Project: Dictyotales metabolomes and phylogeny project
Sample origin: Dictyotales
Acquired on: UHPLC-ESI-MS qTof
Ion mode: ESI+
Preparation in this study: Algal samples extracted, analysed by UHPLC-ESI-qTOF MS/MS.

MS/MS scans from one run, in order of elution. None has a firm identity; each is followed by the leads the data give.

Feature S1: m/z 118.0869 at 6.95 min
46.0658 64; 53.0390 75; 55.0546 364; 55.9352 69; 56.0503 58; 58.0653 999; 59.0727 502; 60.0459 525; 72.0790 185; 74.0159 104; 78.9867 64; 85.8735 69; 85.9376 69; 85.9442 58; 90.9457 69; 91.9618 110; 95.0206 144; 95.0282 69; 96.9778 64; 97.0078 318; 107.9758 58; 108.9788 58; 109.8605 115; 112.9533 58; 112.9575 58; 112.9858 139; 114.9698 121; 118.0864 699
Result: Losses from the precursor: C2H4O2 to 58.0653. Small ions: 58.0653 C3H8N+, 56.0503 C3H6N+, 55.0546 C4H7+, 46.0658 C2H8N+.

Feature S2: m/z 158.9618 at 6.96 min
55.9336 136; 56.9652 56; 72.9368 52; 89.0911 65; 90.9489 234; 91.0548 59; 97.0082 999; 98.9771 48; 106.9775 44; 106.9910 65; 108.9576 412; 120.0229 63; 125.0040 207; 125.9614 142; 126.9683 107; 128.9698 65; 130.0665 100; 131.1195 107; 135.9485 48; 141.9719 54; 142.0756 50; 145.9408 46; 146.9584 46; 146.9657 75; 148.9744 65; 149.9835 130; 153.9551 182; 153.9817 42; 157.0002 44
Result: Reads as inorganic or metal-containing ion.

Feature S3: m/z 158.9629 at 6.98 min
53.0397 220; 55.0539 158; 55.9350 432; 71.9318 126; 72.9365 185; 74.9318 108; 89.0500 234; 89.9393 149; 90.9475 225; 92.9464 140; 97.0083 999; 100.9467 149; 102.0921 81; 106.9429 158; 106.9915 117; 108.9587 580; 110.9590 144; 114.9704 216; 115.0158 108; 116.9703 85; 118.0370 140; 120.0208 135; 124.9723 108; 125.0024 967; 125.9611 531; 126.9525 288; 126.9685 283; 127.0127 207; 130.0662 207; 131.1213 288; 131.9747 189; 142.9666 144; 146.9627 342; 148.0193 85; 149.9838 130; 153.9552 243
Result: Losses from the precursor: CH4S to 110.9590.

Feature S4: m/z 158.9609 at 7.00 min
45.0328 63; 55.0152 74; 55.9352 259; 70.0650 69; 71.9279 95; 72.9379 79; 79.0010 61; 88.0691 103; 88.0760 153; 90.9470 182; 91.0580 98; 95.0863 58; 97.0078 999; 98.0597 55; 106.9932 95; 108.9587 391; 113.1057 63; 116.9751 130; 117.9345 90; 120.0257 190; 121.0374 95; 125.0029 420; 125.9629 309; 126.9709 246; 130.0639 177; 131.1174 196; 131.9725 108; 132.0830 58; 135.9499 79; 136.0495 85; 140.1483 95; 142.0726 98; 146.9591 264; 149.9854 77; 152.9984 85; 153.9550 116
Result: Reads as inorganic or metal-containing ion.

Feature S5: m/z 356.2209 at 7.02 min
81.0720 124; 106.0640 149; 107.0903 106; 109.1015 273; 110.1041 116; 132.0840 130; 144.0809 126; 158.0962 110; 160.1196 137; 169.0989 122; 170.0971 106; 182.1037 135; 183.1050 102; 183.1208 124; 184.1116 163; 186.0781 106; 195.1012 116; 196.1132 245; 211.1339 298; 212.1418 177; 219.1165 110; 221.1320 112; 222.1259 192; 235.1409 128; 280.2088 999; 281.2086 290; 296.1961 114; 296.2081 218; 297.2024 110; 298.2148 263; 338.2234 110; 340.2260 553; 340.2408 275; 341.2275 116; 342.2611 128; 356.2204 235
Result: Ion formula probably C22H30NO3+.

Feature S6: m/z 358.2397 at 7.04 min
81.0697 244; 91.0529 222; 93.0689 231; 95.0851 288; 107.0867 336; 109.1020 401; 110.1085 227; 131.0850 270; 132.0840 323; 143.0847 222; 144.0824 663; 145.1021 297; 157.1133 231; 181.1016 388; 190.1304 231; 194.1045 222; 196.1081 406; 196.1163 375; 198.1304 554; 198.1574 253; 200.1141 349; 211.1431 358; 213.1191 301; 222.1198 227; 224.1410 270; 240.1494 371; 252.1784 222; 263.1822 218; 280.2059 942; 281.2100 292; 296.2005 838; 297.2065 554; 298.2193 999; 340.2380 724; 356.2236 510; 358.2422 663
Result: Losses from the precursor: C2H4O2 to 298.2193. Small ions: 145.1021 C11H13+, 143.0847 C11H11+, 131.0850 C10H11+, 109.1020 C8H13+, 95.0851 C7H11+, 81.0697 C6H9+.

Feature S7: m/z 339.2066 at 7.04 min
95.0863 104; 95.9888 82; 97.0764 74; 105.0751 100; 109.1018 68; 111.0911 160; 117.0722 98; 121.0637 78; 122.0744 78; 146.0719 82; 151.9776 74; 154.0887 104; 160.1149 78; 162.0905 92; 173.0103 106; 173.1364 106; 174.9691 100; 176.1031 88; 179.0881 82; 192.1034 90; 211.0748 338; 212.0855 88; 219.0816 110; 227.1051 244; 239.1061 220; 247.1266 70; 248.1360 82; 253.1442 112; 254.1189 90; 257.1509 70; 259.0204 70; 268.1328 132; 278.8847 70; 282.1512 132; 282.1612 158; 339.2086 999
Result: Ion formula probably C21H27N2O2+.

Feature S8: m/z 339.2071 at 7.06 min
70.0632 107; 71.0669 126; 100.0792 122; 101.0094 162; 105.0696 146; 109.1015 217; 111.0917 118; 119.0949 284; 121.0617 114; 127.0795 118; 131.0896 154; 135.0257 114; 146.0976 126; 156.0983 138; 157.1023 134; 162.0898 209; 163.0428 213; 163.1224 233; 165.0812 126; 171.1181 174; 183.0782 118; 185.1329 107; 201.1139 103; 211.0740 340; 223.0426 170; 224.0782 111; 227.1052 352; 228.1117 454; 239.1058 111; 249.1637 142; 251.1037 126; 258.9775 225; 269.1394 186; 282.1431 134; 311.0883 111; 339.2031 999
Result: Small ions: 163.1224 C10H15N2+, 111.0917 C6H11N2+, 109.1015 C8H13+, 105.0696 C8H9+.

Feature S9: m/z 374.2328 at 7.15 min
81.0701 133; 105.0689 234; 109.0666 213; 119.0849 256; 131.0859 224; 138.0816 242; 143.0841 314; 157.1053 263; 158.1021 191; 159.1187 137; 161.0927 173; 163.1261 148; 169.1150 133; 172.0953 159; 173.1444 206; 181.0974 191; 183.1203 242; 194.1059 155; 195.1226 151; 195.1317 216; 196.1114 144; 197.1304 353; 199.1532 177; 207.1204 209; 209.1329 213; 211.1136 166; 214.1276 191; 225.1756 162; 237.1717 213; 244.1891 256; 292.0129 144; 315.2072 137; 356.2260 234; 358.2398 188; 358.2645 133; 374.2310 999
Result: Ion formula probably C22H32NO4+.

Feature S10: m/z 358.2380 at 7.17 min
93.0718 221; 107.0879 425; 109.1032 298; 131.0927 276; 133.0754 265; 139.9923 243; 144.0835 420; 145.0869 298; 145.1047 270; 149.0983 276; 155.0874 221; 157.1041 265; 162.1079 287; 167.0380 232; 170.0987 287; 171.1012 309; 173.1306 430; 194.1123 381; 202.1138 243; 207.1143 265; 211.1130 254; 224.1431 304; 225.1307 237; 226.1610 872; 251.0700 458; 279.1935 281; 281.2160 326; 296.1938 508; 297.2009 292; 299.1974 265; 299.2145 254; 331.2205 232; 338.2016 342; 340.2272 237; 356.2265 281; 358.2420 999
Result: Losses from the precursor: H2O to 340.2272. Small ions: 133.0754 C8H9N2+.

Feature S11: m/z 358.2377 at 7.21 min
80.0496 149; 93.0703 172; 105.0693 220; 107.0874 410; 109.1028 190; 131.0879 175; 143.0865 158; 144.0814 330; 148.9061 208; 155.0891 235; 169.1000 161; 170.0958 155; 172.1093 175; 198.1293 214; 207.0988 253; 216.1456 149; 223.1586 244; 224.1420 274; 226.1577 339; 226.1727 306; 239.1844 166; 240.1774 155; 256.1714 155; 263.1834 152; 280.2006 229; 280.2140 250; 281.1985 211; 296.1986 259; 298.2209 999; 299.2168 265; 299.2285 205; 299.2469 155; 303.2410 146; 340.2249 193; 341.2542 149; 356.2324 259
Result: Small ions: 170.0958 C12H12N+, 144.0814 C10H10N+, 105.0693 C8H9+, 93.0703 C7H9+, 80.0496 C5H6N+.

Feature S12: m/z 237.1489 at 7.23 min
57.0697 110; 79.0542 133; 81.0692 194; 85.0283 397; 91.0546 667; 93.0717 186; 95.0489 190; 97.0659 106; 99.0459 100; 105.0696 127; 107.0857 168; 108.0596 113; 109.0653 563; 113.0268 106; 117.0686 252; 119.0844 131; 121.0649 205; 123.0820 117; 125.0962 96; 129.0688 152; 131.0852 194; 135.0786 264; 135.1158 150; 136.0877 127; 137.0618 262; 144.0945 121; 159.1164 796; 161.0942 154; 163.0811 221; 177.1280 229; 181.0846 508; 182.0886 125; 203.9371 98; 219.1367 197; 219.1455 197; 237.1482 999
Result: Ion C14H21O3+, likely [M+H]+ of C14H20O3; structure open.
Fragment ions: 57.0697 C4H9+; 79.0542 C6H7+; 81.0692 C6H9+; 85.0283 C4H5O2+; 91.0546 C7H7+; 95.0489 C6H7O+; 105.0696 C8H9+; 107.0857 C8H11+; 109.0653 C7H9O+; 121.0649 C8H9O+; 125.0962 C8H13O+; 131.0852 C10H11+; 135.1158 C10H15+; 136.0877 C9H12O+•; 159.1164 C12H15+ (C2H6O3 lost); 177.1280 C12H17O+ (C2H4O2 lost); 219.1367 C14H19O2+ (H2O lost); 237.1482 C14H21O3+ precursor

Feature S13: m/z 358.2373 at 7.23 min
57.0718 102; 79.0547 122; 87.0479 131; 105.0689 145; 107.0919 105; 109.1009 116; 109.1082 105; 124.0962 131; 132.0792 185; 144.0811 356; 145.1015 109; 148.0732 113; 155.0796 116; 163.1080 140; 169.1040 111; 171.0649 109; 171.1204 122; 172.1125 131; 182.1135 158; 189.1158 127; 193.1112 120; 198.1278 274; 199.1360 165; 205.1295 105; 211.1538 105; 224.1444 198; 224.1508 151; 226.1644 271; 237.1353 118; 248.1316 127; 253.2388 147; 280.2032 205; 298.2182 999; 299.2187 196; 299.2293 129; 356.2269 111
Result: Ion formula probably C22H32NO3+.

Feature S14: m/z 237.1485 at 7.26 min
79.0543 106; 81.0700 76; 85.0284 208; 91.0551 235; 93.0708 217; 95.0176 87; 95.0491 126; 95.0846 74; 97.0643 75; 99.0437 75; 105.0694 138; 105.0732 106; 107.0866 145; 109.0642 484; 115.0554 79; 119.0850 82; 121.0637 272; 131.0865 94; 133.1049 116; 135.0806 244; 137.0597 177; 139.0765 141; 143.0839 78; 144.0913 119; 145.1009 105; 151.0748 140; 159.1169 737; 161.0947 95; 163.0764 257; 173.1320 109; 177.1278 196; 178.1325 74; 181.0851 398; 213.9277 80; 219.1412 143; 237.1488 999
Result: Ion C14H21O3+, likely [M+H]+ of C14H20O3; structure open.
Fragment ions: 79.0543 C6H7+; 81.0700 C6H9+; 85.0284 C4H5O2+; 91.0551 C7H7+; 93.0708 C7H9+; 95.0491 C6H7O+; 95.0846 C7H11+; 97.0643 C6H9O+; 99.0437 C5H7O2+; 105.0694 C8H9+; 109.0642 C7H9O+; 119.0850 C9H11+; 135.0806 C9H11O+; 137.0597 C8H9O2+; 145.1009 C11H13+ (C3H8O3 lost); 151.0748 C9H11O2+ (C5H10O lost); 159.1169 C12H15+ (C2H6O3 lost); 173.1320 C13H17+ (CH2O2 + H2O lost); 177.1278 C12H17O+ (C2H4O2 lost); 181.0851 C10H13O3+ (C4H8 lost); 237.1488 C14H21O3+ precursor

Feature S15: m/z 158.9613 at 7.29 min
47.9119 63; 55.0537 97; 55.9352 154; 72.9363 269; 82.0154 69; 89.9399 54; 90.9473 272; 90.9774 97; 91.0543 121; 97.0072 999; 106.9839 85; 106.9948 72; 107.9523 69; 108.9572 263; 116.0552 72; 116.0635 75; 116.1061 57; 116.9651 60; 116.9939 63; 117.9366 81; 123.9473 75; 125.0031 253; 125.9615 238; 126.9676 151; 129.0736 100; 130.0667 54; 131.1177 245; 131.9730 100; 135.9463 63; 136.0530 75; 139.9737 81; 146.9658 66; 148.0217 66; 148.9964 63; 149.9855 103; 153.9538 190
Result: Reads as inorganic or metal-containing ion. A better scan would help confirm this.

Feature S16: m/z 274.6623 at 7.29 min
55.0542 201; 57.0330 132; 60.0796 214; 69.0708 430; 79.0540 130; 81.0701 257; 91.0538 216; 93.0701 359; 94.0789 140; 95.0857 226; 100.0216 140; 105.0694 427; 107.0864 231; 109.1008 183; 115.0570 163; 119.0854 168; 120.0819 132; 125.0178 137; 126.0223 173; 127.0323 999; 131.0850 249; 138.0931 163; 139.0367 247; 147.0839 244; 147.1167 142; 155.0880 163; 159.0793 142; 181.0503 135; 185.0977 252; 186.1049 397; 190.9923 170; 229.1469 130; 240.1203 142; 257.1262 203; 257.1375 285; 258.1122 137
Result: Small ions: 57.0330 C3H5O+, 55.0542 C4H7+.
